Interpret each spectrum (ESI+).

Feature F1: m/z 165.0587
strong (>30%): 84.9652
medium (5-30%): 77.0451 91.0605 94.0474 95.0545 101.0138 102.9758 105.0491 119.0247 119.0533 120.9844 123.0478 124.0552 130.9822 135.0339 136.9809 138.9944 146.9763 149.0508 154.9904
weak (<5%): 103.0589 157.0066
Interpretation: Reads as inorganic or metal-containing ion. A better scan would help confirm this. Confidence 0.74. RT 26 s.

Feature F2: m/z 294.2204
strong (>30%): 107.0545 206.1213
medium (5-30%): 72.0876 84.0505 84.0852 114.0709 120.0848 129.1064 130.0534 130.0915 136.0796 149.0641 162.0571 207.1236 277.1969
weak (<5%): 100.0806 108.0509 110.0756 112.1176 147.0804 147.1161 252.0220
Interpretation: Tentative composition C16H28N3O2+. A better scan would help confirm this. Some main peaks are unassigned, so the spectrum may be mixed. RT 55 s.

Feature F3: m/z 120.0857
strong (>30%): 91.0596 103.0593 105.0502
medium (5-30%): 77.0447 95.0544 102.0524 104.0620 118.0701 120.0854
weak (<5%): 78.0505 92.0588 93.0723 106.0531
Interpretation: Tentative composition C5H14NS+. The call may need more than this one scan. Confidence 0.76. RT 53 s.
Fragment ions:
120.0854 C5H14NS+ (precursor)
103.0593 C5H11S+ loss of NH3
91.0596 C4H11S+ loss of CH3N

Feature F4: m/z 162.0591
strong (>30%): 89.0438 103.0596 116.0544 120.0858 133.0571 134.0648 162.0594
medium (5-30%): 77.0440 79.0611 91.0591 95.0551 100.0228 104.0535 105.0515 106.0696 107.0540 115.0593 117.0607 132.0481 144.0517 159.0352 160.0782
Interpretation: C6H12NO2S+; most likely C6H11NO2S as [M+H]+. No structure assigned. A better scan would help confirm this. Confidence 0.80. RT 47 s.
Fragment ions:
162.0594 C6H12NO2S+ (precursor)
134.0648 C5H12NOS+ loss of CO
132.0481 C5H10NOS+ loss of CH2O
116.0544 C5H10NS+ loss of CH2O2
107.0540 C4H11OS+ loss of C2HNO
106.0696 C4H12NS+ loss of C2O2
104.0535 C4H10NS+ loss of C2H2O2
103.0596 C5H11S+ loss of CHNO2
100.0228 C4H6NS+ loss of C2H6O2
91.0591 C4H11S+ loss of C2HNO2
89.0438 C4H9S+ loss of C2H3NO2

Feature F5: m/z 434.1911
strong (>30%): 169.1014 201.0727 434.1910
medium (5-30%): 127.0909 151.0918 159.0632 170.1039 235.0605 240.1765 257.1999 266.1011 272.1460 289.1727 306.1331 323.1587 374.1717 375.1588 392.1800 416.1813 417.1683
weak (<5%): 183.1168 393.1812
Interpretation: C17H32N5O4S2+; most likely C17H31N5O4S2 as [M+H]+. No structure assigned. A better scan would help confirm this. Confidence 0.81. RT 49 s.
Fragment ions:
434.1910 C17H32N5O4S2+ (precursor)
417.1683 C17H29N4O4S2+ loss of NH3
416.1813 C17H30N5O3S2+ loss of H2O
392.1800 C15H30N5O3S2+ loss of C2H2O
374.1717 C15H28N5O2S2+ loss of C2H4O2
323.1587 C12H27N4O2S2+
306.1331 C12H24N3O2S2+
289.1727 C12H25N4O2S+
266.1011 C9H20N3O2S2+
257.1999 C12H25N4O2+
183.1168 C14H15+
169.1014 C13H13+
151.0918 C5H15N2OS+

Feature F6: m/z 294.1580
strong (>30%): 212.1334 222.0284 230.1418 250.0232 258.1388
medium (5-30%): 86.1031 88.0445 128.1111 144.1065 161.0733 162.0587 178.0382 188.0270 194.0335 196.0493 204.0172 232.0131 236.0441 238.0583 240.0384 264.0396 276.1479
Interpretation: Ion formula C12H24NO7+; adduct and structure open. A better scan would help confirm this. Some main peaks are unassigned, so the spectrum may be mixed. RT 37 s.

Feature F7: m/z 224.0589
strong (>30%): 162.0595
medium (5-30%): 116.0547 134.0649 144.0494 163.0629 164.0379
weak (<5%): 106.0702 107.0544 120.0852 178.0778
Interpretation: Tentative composition C7H14NO5S+. This ion alone may not settle the call. Confidence 0.65. RT 47 s.
Fragment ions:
164.0379 C5H10NO3S+ loss of C2H4O2
162.0595 C6H12NO2S+ loss of CH2O3
144.0494 C6H10NOS+ loss of CH4O4
134.0649 C5H12NOS+ loss of C2H2O4
116.0547 C5H10NS+

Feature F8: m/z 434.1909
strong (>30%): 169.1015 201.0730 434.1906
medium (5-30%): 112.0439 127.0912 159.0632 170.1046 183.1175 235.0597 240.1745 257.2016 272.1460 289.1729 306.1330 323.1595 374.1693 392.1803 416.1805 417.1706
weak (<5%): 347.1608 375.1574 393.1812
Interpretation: C17H32N5O4S2+; most likely C17H31N5O4S2 as [M+H]+. No structure assigned. A better scan would help confirm this. Confidence 0.81. RT 56 s.
Fragment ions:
434.1906 C17H32N5O4S2+ (precursor)
416.1805 C17H30N5O3S2+ loss of H2O
392.1803 C15H30N5O3S2+ loss of C2H2O
375.1574 C15H27N4O3S2+ loss of C2H5NO
374.1693 C15H28N5O2S2+ loss of C2H4O2
347.1608 C14H27N4O2S2+ loss of C3H5NO2
323.1595 C12H27N4O2S2+
306.1330 C12H24N3O2S2+
289.1729 C12H25N4O2S+
201.0730 C13H13S+
183.1175 C14H15+
169.1015 C13H13+

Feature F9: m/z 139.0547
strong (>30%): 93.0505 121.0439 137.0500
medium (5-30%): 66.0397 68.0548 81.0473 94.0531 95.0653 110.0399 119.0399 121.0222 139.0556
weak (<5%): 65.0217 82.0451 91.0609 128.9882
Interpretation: Neutral losses: H2O to 121.0439, CO2 to 95.0653. RT 26 s.

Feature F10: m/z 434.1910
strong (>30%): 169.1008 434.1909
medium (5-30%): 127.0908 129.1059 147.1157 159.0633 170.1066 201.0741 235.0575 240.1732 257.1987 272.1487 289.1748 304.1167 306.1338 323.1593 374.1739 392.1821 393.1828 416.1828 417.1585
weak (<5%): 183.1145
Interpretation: C17H32N5O4S2+; most likely C17H31N5O4S2 as [M+H]+. No structure assigned. A better scan would help confirm this. Confidence 0.81. RT 39 s.
Fragment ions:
434.1909 C17H32N5O4S2+ (precursor)
416.1828 C17H30N5O3S2+ loss of H2O
392.1821 C15H30N5O3S2+ loss of C2H2O
323.1593 C12H27N4O2S2+
306.1338 C12H24N3O2S2+
304.1167 C12H22N3O2S2+
257.1987 C12H25N4O2+
240.1732 C12H22N3O2+
201.0741 C13H13S+
183.1145 C9H15N2O2+
169.1008 C13H13+

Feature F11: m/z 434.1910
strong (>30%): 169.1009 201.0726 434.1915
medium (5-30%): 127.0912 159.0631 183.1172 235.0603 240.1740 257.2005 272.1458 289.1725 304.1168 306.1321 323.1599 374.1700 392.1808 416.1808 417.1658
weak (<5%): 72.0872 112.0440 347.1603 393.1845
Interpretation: C17H32N5O4S2+; most likely C17H31N5O4S2 as [M+H]+. No structure assigned. Class: Carboxylic acids and derivatives. Confidence 0.84. RT 55 s.
Fragment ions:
434.1915 C17H32N5O4S2+ (precursor)
417.1658 C17H29N4O4S2+ loss of NH3
416.1808 C17H30N5O3S2+ loss of H2O
392.1808 C15H30N5O3S2+ loss of C2H2O
374.1700 C15H28N5O2S2+ loss of C2H4O2
347.1603 C14H27N4O2S2+ loss of C3H5NO2
323.1599 C12H27N4O2S2+
306.1321 C12H24N3O2S2+
304.1168 C12H22N3O2S2+
289.1725 C12H25N4O2S+
183.1172 C14H15+
169.1009 C13H13+

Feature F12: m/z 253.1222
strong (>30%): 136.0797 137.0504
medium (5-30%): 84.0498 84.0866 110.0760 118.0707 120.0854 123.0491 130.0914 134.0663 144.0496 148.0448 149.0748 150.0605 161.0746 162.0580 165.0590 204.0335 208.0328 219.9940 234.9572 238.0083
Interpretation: Neutral losses: C3H9NO2 to 162.0580. Formula candidates: C9H21N2O4S+ (59% of fragment height). RT 49 s.

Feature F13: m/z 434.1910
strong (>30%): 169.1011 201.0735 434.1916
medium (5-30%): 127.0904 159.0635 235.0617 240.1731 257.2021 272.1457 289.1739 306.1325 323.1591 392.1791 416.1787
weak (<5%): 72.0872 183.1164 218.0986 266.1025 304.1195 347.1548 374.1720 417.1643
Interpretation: C17H32N5O4S2+; most likely C17H31N5O4S2 as [M+H]+. No structure assigned. A better scan would help confirm this. Confidence 0.79. RT 47 s.
Fragment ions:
434.1916 C17H32N5O4S2+ (precursor)
417.1643 C17H29N4O4S2+ loss of NH3
416.1787 C17H30N5O3S2+ loss of H2O
392.1791 C15H30N5O3S2+ loss of C2H2O
374.1720 C15H28N5O2S2+ loss of C2H4O2
347.1548 C17H23N4O2S+ loss of H9NO2S
323.1591 C12H27N4O2S2+
306.1325 C12H24N3O2S2+
240.1731 C12H22N3O2+
201.0735 C13H13S+
183.1164 C14H15+
169.1011 C13H13+

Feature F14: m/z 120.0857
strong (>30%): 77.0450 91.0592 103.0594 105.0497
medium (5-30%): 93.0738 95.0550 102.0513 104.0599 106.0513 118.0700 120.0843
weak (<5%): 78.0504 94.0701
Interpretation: Tentative composition C5H14NS+. The call may need more than this one scan. Some main peaks are unassigned, so the spectrum may be mixed. RT 44 s.

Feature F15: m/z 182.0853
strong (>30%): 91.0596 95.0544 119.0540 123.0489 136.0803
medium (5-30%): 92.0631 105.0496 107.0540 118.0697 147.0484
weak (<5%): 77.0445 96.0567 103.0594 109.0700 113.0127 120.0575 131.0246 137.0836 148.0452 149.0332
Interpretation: Neutral losses: CH2O2 to 136.0803, C2H5NO2 to 107.0540. Formula candidates: C6H16NO3S+ (62% of fragment height). Top candidate: [M+H]+ of C6H15NO3S. Under C6H16NO3S+: fragment formulas: 147.0484 C6H11O2S+, 136.0803 C5H14NOS+, 123.0489 C4H11O2S+, 119.0540 C5H11OS+, 118.0697 C5H12NS+, 107.0540 C4H11OS+, 91.0596 C4H11S+. RT 29 s.

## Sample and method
Source: Mus musculus
MS platform: impact
Extract: 50% methanol
Method: LC-MS C18 positive ESI, maXis Impact
Treatment: uninfected control
Latitude and longitude as deposited: 32.84 N, 117.26 W
Infection phase: post
Material: feces
Time: day 21 post-infection
Health: healthy
Keywords: Chagas, fecal, Trypanosoma cruzi
MassIVE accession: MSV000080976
